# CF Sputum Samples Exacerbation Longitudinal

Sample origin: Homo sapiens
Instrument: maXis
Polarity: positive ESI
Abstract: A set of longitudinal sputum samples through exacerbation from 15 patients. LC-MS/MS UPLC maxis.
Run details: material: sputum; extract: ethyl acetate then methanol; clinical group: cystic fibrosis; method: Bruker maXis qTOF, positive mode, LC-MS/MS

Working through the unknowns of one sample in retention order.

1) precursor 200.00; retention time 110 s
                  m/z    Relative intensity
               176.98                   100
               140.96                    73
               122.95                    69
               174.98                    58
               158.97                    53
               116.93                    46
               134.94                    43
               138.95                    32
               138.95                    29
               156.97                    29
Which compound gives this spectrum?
Reads as inorganic or metal-containing ion. Estimated probability 0.65.

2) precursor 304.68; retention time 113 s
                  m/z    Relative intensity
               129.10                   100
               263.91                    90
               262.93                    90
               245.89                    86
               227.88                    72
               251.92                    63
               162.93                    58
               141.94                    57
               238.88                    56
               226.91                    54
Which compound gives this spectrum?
Reads as inorganic or metal-containing ion. Estimated probability 0.65.

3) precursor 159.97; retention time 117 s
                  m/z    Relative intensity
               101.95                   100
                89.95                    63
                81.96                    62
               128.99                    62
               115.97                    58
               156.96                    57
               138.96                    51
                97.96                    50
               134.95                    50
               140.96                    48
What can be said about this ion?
Reads as inorganic or metal-containing ion. Estimated probability 0.65.
